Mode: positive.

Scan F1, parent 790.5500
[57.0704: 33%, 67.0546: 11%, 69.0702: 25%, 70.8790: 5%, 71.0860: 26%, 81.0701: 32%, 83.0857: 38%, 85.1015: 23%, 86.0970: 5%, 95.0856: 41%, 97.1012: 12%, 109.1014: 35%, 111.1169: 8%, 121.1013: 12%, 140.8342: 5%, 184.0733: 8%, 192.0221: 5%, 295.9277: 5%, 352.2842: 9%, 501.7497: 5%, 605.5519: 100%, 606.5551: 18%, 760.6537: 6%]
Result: By mass alone: 121.1013 C9H13+, 111.1169 C8H15+, 109.1014 C8H13+, 97.1012 C7H13+, 95.0856 C7H11+, 86.0970 C5H12N+, 85.1015 C6H13+, 83.0857 C6H11+, 81.0701 C6H9+, 71.0860 C5H11+, 69.0702 C5H9+, 67.0546 C5H7+, 57.0704 C4H9+. tR 299 s.

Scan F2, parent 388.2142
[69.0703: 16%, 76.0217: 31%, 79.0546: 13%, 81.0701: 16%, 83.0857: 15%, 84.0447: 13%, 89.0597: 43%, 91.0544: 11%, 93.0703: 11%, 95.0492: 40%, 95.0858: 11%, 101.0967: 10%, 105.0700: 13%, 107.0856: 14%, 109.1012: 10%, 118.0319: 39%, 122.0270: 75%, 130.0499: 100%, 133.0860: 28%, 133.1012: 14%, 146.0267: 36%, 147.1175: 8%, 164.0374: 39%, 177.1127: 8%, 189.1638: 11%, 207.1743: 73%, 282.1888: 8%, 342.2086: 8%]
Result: C19H34NO5S+; most likely C19H33NO5S as [M+H]+. No structure assigned. Likely class: Carboxylic acids and derivatives. Estimated probability 0.88. tR 301 s.
Peak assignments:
m/z 69.0703 C5H9+
m/z 76.0217 C2H6NS+
m/z 79.0546 C6H7+
m/z 81.0701 C6H9+
m/z 83.0857 C6H11+
m/z 84.0447 C4H6NO+
m/z 91.0544 C7H7+
m/z 93.0703 C7H9+
m/z 95.0492 C6H7O+
m/z 95.0858 C7H11+
m/z 101.0967 C6H13O+
m/z 105.0700 C8H9+
m/z 107.0856 C8H11+
m/z 109.1012 C8H13+
m/z 118.0319 C4H8NOS+
m/z 122.0270 C3H8NO2S+
m/z 130.0499 C5H8NO3+
m/z 133.1012 C10H13+
m/z 146.0267 C5H8NO2S+
m/z 147.1175 C11H15+
m/z 164.0374 C5H10NO3S+
m/z 189.1638 C14H21+
m/z 207.1743 C14H23O+
m/z 282.1888 C16H28NOS+
m/z 342.2086 C18H32NO3S+
Chance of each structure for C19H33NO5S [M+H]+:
CCCCCCCCCC=CC(CC(=O)O)SCC(NC(C)=O)C(=O)O (in silico): 0.09
CCCCCCCCCC1CC(SCC(NC(C)=O)C(=O)O)CC(=O)O1 (in silico): 0.03
none of these: 0.88

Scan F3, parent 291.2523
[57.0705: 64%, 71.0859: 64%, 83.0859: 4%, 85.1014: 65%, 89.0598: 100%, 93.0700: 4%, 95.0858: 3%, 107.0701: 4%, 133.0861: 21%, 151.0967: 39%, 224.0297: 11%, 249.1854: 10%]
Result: [M+H]+ of C16H34O4; probably 2-[2-(2-decoxyethoxy)ethoxy]ethanol, CCCCCCCCCCOCCOCCOCCO or a near isomer. Estimated probability 0.71. tR 307 s.
Peak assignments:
m/z 57.0705 C4H9+
m/z 71.0859 C5H11+
m/z 83.0859 C6H11+
m/z 85.1014 C6H13+
m/z 107.0701 C4H11O3+
m/z 151.0967 C6H15O4+
Chance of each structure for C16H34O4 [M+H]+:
2-[2-(2-decoxyethoxy)ethoxy]ethanol, CCCCCCCCCCOCCOCCOCCO: 0.71
none of these: 0.29

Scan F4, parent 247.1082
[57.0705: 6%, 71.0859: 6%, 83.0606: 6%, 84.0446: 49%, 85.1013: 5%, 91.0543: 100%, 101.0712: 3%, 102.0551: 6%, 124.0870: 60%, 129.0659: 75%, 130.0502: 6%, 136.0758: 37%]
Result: Likely Antineoplaston A10, O=C1CCC(NC(=O)Cc2ccccc2)C(=O)N1 (C13H14N2O3, [M+H]+). Estimated probability 0.78. tR 306 s.
Peak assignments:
m/z 57.0705 C4H9+
m/z 71.0859 C5H11+
m/z 83.0606 C4H7N2+
m/z 84.0446 C4H6NO+
m/z 91.0543 C7H7+ benzyl/tropylium
m/z 102.0551 C4H8NO2+
m/z 129.0659 C5H9N2O2+ (piece *NC1CCC(=O)NC1=O)
m/z 130.0502 C5H8NO3+
m/z 136.0758 C8H10NO+ (piece *NC(=O)Cc1ccccc1)
Chance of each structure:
Antineoplaston A10, O=C1CCC(NC(=O)Cc2ccccc2)C(=O)N1 as [M+H]+: 0.78
Phenylacetylglutamine, NC(=O)CCC(NC(=O)Cc1ccccc1)C(=O)O as [M+H-H2O]+: 0.14
none of these: 0.08

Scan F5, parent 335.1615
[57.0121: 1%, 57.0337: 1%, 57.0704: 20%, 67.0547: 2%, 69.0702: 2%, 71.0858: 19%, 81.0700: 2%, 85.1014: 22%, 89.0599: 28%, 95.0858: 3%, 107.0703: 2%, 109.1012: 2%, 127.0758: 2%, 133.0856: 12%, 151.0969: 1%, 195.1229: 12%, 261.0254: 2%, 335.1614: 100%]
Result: Tentative composition C17H28KO4+. This ion alone may not settle the call. Estimated probability 0.58. tR 303 s.
Peak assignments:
m/z 57.0337 C3H5O+
m/z 57.0704 C4H9+
m/z 67.0547 C5H7+
m/z 69.0702 C5H9+
m/z 71.0858 C5H11+
m/z 81.0700 C6H9+
m/z 85.1014 C6H13+
m/z 95.0858 C7H11+
m/z 107.0703 C4H11O3+
m/z 109.1012 C8H13+
m/z 127.0758 C7H11O2+
m/z 151.0969 C6H15O4+
m/z 335.1614 precursor

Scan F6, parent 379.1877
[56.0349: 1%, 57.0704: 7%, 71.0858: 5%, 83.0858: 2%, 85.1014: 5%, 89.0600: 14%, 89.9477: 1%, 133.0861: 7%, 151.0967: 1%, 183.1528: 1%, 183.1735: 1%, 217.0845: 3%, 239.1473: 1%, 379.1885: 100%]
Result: Tentative composition C22H28NaO4+. Estimated probability 0.57. tR 305 s.
Peak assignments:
m/z 57.0704 C4H9+
m/z 71.0858 C5H11+
m/z 83.0858 C6H11+
m/z 85.1014 C6H13+
m/z 151.0967 C6H15O4+
m/z 183.1735 C12H23O+
m/z 217.0845 C11H14NaO3+
m/z 379.1885 precursor

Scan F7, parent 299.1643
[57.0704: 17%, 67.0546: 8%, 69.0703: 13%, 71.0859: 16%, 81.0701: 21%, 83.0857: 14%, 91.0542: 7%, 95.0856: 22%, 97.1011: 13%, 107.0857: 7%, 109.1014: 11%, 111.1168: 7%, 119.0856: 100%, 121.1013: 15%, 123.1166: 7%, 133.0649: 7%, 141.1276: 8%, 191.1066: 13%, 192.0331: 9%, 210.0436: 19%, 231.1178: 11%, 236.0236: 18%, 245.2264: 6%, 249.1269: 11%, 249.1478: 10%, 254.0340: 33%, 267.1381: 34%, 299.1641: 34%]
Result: Mass differences fit CH4O to 267.1381. By mass alone: 123.1166 C9H15+, 121.1013 C9H13+, 119.0856 C9H11+, 111.1168 C8H15+, 109.1014 C8H13+, 107.0857 C8H11+, 97.1011 C7H13+, 95.0856 C7H11+, 91.0542 C7H7+, 83.0857 C6H11+, 81.0701 C6H9+, 71.0859 C5H11+, 69.0703 C5H9+, 67.0546 C5H7+, 57.0704 C4H9+. tR 299 s.

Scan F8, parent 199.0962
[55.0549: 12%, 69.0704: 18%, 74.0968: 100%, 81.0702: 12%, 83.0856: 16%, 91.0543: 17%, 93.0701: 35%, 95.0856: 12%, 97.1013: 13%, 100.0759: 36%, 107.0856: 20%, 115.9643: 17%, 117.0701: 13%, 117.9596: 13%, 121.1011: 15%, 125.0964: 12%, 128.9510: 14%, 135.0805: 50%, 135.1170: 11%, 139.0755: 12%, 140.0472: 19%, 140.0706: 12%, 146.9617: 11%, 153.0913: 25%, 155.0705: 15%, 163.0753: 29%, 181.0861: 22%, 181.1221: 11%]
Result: C10H15O4+; most likely C10H14O4 as [M+H]+. No structure assigned. Estimated probability 0.88. tR 304 s.
Peak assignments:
m/z 55.0549 C4H7+
m/z 69.0704 C5H9+
m/z 81.0702 C6H9+
m/z 83.0856 C6H11+
m/z 91.0543 C7H7+
m/z 93.0701 C7H9+
m/z 95.0856 C7H11+
m/z 97.1013 C7H13+
m/z 107.0856 C8H11+
m/z 117.0701 C9H9+
m/z 121.1011 C9H13+
m/z 125.0964 C8H13O+
m/z 135.0805 C9H11O+
m/z 139.0755 C8H11O2+
m/z 140.0472 C7H8O3+•
m/z 153.0913 C9H13O2+
m/z 155.0705 C8H11O3+
m/z 163.0753 C10H11O2+
m/z 181.0861 C10H13O3+

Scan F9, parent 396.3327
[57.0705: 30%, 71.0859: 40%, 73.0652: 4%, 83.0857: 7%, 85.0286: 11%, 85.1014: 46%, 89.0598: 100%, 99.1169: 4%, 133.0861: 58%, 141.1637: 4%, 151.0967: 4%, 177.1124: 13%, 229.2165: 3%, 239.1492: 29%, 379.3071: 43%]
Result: Tentatively 2-[2-[2-[2-(2-decoxyethoxy)ethoxy]ethoxy]ethoxy]ethanol, CCCCCCCCCCOCCOCCOCCOCCOCCO or a related isomer (C20H42O6, [M+NH4]+). Likely class: Organooxygen compounds. Estimated probability 0.53. tR 306 s.
Peak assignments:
m/z 57.0705 C4H9+
m/z 71.0859 C5H11+
m/z 83.0857 C6H11+
m/z 85.0286 C4H5O2+
m/z 85.1014 C6H13+
m/z 89.0598 C4H9O2+
m/z 99.1169 C7H15+
m/z 133.0861 C6H13O3+
m/z 177.1124 C8H17O4+
m/z 239.1492 C10H23O6+
m/z 379.3071 C20H43O6+
Chance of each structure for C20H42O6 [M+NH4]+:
2-[2-[2-[2-(2-decoxyethoxy)ethoxy]ethoxy]ethoxy]ethanol, CCCCCCCCCCOCCOCCOCCOCCOCCO: 0.53
CCCCC(C)CCCCOCCOCCOCCOCCOCCO: 0.06
CCCCCCC(C)CCOCCOCCOCCOCCOCCO: 0.05
CC(C)CCCCCCCOCCOCCOCCOCCOCCO: 0.04
CCCCCC(C)CCCOCCOCCOCCOCCOCCO: 0.04
none of these: 0.28

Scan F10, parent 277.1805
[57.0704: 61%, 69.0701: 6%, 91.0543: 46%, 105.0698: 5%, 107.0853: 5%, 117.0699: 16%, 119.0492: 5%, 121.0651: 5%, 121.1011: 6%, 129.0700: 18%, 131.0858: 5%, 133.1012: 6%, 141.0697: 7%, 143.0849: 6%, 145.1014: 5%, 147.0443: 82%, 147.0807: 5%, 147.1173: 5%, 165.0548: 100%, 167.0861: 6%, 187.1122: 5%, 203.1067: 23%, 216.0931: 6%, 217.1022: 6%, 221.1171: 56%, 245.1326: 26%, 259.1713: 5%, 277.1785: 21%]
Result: Reads as calcium adduct ion (CaC14H30ONa+). Estimated probability 0.50. tR 305 s.

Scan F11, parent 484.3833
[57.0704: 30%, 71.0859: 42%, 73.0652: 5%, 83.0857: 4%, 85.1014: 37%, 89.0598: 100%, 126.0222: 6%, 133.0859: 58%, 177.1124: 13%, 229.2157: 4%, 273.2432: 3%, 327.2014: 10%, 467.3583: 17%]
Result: Tentatively CCCCCCCCCCOCCOCCOCCOCCOCCOCCOCCO or a related isomer (C24H50O8, [M+NH4]+). Likely class: Organooxygen compounds. Estimated probability 0.67. tR 306 s.
Peak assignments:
m/z 57.0704 C4H9+
m/z 71.0859 C5H11+
m/z 73.0652 C4H9O+
m/z 83.0857 C6H11+
m/z 85.1014 C6H13+
m/z 89.0598 C4H9O2+
m/z 133.0859 C6H13O3+
m/z 177.1124 C8H17O4+
m/z 327.2014 C14H31O8+
m/z 467.3583 C24H51O8+
Chance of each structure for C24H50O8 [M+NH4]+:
CCCCCCCCCCOCCOCCOCCOCCOCCOCCOCCO: 0.67
none of these: 0.33

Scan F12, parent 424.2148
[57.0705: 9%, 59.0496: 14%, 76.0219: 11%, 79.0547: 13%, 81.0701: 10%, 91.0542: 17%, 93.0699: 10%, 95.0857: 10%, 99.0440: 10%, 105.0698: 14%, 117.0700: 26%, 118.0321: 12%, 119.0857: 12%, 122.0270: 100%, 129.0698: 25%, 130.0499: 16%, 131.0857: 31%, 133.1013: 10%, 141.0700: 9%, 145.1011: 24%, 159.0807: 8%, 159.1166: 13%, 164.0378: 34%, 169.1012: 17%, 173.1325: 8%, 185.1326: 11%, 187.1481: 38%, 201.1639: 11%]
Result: C22H34NO5S+; most likely C22H33NO5S as [M+H]+. No structure assigned. Estimated probability 0.76. tR 303 s.
Peak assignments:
m/z 57.0705 C4H9+
m/z 59.0496 C3H7O+
m/z 76.0219 C2H6NS+
m/z 79.0547 C6H7+
m/z 81.0701 C6H9+
m/z 91.0542 C7H7+
m/z 93.0699 C7H9+
m/z 95.0857 C7H11+
m/z 99.0440 C5H7O2+
m/z 105.0698 C8H9+
m/z 117.0700 C9H9+
m/z 118.0321 C4H8NOS+
m/z 119.0857 C9H11+
m/z 122.0270 C3H8NO2S+
m/z 129.0698 C10H9+
m/z 130.0499 C5H8NO3+
m/z 131.0857 C10H11+
m/z 133.1013 C10H13+
m/z 141.0700 C11H9+
m/z 145.1011 C11H13+
m/z 159.0807 C11H11O+
m/z 159.1166 C12H15+
m/z 164.0378 C5H10NO3S+
m/z 169.1012 C13H13+
m/z 173.1325 C13H17+
m/z 185.1326 C14H17+
m/z 187.1481 C14H19+
m/z 201.1639 C15H21+

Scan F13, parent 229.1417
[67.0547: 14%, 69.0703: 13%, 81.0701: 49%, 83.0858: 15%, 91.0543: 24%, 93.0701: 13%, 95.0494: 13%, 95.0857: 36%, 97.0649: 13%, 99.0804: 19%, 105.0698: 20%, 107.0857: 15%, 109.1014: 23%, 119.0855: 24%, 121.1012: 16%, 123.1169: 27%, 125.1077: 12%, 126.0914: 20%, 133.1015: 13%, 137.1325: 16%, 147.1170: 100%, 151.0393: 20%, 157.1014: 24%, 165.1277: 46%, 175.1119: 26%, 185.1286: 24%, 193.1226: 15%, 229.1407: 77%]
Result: By mass alone: 137.1325 C10H17+, 125.1077 C7H13N2+, 123.1169 C9H15+, 121.1012 C9H13+, 109.1014 C8H13+, 107.0857 C8H11+, 95.0857 C7H11+, 93.0701 C7H9+, 83.0858 C6H11+, 81.0701 C6H9+. tR 304 s.

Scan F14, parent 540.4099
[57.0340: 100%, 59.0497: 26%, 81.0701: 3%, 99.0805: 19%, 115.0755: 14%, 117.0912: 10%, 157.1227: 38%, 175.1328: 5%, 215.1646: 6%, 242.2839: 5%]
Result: C27H58NO9+; most likely C27H54O9 as [M+NH4]+. No structure assigned. Likely class: Organooxygen compounds. Estimated probability 0.88. tR 302 s.
Peak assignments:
m/z 57.0340 C3H5O+
m/z 59.0497 C3H7O+
m/z 99.0805 C6H11O+
m/z 115.0755 C6H11O2+
m/z 117.0912 C6H13O2+
m/z 157.1227 C9H17O2+
m/z 175.1328 C9H19O3+
m/z 215.1646 C12H23O3+
m/z 242.2839 C16H36N+
Chance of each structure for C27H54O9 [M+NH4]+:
C=CCOCC(C)OCC(C)OCC(C)OCC(C)OCC(C)OCC(C)OCC(C)OCC(C)O (in silico): 0.19
C=CCOC(C)COC(C)COC(C)COC(C)COC(C)COC(C)COC(C)COC(C)CO (in silico): 0.03
none of these: 0.78

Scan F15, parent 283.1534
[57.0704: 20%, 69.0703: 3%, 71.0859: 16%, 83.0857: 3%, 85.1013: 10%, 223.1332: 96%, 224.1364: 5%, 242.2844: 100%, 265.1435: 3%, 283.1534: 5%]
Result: Tentative composition C15H23O5+. This spectrum alone may not be enough to confirm it. Estimated probability 0.64. tR 305 s.
Peak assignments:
m/z 57.0704 C4H9+
m/z 71.0859 C5H11+
m/z 85.1013 C6H13+
m/z 223.1332 C13H19O3+
m/z 283.1534 precursor

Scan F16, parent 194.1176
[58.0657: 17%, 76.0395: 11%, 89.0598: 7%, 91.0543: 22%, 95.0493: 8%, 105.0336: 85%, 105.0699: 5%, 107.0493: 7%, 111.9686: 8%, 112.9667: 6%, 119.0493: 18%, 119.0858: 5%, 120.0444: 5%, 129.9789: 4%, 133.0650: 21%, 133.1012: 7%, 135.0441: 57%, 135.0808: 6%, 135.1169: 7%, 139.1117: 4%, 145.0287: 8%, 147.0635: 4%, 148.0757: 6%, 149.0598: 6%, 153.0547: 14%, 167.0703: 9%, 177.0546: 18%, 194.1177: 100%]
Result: Tentative composition C11H16NO2+. Estimated probability 0.57. tR 307 s.
Peak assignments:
m/z 58.0657 C3H8N+
m/z 76.0395 C2H6NO2+
m/z 91.0543 C7H7+
m/z 95.0493 C6H7O+
m/z 105.0336 C7H5O+
m/z 105.0699 C8H9+
m/z 107.0493 C7H7O+
m/z 119.0493 C8H7O+
m/z 119.0858 C9H11+
m/z 120.0444 C7H6NO+
m/z 133.0650 C9H9O+
m/z 133.1012 C10H13+
m/z 135.0441 C8H7O2+
m/z 135.0808 C9H11O+
m/z 135.1169 C10H15+
m/z 139.1117 C9H15O+
m/z 148.0757 C9H10NO+
m/z 149.0598 C9H9O2+
m/z 194.1177 precursor

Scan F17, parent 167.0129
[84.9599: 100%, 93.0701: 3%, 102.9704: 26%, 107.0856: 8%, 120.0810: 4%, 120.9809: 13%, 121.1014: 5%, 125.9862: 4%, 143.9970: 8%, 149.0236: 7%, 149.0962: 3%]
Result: Likely inorganic or metal-containing ion. Estimated probability 0.80. tR 307 s.

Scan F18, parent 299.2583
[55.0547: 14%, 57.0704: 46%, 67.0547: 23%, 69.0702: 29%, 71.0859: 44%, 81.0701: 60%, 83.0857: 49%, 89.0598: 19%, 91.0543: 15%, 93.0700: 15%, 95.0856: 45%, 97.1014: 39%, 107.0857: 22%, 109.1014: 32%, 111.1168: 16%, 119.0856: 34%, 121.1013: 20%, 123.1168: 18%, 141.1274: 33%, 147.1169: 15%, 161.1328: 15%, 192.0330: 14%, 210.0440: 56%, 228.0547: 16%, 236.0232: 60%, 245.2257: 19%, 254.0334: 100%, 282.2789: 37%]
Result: C18H35O3+; most likely C18H34O3 as [M+H]+. No structure assigned. Estimated probability 0.73. tR 303 s.
Peak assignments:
m/z 55.0547 C4H7+
m/z 57.0704 C4H9+
m/z 67.0547 C5H7+
m/z 69.0702 C5H9+
m/z 71.0859 C5H11+
m/z 81.0701 C6H9+
m/z 83.0857 C6H11+
m/z 91.0543 C7H7+
m/z 93.0700 C7H9+
m/z 95.0856 C7H11+
m/z 97.1014 C7H13+
m/z 107.0857 C8H11+
m/z 109.1014 C8H13+
m/z 111.1168 C8H15+
m/z 119.0856 C9H11+
m/z 121.1013 C9H13+
m/z 123.1168 C9H15+
m/z 141.1274 C9H17O+
m/z 147.1169 C11H15+
m/z 161.1328 C12H17+
m/z 245.2257 C18H29+
Chance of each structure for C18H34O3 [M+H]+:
FA 18:1+1O, CCCCCCCCC1OC1CCCCCCCC(=O)O: 0.10
10-Oxooctadecanoic acid, CCCCCCCCC(=O)CCCCCCCCC(=O)O: 0.04
none of these: 0.86

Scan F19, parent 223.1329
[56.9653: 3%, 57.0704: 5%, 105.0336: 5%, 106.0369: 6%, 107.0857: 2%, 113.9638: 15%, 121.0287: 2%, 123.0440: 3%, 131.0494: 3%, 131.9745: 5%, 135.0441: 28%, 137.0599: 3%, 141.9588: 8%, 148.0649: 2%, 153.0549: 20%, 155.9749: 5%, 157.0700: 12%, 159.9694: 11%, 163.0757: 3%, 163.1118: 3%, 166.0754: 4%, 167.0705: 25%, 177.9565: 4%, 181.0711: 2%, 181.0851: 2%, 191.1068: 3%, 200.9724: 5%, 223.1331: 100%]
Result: Tentative composition C13H19O3+. Possibly formed in the source. Estimated probability 0.52. tR 304 s.
Peak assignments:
m/z 57.0704 C4H9+
m/z 105.0336 C7H5O+
m/z 107.0857 C8H11+
m/z 121.0287 C7H5O2+
m/z 123.0440 C7H7O2+
m/z 135.0441 C8H7O2+
m/z 137.0599 C8H9O2+
m/z 153.0549 C8H9O3+
m/z 163.0757 C10H11O2+
m/z 163.1118 C11H15O+
m/z 167.0705 C9H11O3+
m/z 181.0851 C10H13O3+
m/z 191.1068 C12H15O2+
m/z 223.1331 precursor

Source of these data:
Source: Homo sapiens
Acquired on: Q Exactive
Preparation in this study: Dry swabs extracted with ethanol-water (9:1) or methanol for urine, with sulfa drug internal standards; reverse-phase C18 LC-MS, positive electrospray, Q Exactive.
Sample metadata: clinical group: healthy; material: urine; method: C18 positive ESI, Q Exactive; extract: methanol
Dataset: Amerindians UrbanizationGradient
